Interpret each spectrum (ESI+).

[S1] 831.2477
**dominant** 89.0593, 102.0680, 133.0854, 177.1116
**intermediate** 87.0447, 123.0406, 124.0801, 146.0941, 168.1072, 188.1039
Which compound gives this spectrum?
Low-mass fragments fit 89.0593 C4H9O2+, 87.0447 C4H7O2+. Often a marker: 89.0593 (polyethylene glycol unit); isomers are possible. No confident formula. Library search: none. Elutes at 5.5 min.

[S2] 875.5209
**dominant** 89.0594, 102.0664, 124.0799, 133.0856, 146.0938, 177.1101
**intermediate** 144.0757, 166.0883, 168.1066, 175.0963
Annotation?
Low-mass fragments fit 144.0757 C5H10N3O2+, 89.0594 C4H9O2+. Often a marker: 89.0594 (polyethylene glycol unit); isomers are possible. No confident formula. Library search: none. Elutes at 5.5 min.

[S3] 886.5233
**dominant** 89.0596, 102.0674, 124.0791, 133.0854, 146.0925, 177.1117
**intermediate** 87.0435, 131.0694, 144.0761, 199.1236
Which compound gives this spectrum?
Low-mass fragments fit 144.0761 C5H10N3O2+, 89.0596 C4H9O2+, 87.0435 C4H7O2+. Often a marker: 89.0596 (polyethylene glycol unit); isomers are possible. No confident formula. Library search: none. Elutes at 5.5 min.

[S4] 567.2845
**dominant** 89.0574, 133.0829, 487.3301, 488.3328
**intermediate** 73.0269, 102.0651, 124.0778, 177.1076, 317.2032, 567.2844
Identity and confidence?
Losses from the precursor: SO3 to 487.3301. Low-mass fragments fit 102.0651 C3H8N3O+. No confident formula. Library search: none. Elutes at 5.5 min.

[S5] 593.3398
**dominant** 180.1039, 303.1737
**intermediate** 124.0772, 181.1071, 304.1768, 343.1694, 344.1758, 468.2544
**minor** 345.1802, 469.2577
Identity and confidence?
Ion formula C33H45N4O6+; adduct and structure open. Much of the strong signal is not assigned to this ion. Elutes at 5.8 min.

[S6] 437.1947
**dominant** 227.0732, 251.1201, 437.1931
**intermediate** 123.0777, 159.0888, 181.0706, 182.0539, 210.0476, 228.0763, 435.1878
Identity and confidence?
Best ion formula, uncertain: C24H30NaO6+. A better scan would help confirm this. Much of the strong signal is not assigned to this ion. Elutes at 6.1 min.

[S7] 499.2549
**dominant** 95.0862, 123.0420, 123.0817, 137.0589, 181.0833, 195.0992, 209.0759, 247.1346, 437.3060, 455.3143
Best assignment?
Low-mass fragments fit 95.0862 C7H11+. No confident formula. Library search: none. Elutes at 6.3 min.

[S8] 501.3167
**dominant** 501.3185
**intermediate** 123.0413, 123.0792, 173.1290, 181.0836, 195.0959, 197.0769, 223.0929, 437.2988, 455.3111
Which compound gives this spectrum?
Best ion formula, uncertain: C30H45O6+. A better scan would help confirm this. Elutes at 6.4 min.

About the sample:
Sample origin: Homo sapiens
Mass spectrometer: maXis
Method: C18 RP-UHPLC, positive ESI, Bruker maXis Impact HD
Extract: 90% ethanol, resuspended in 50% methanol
Material: feces (swab extract)
Study: feeding study
Keywords: human, fecal, swab wash test
MassIVE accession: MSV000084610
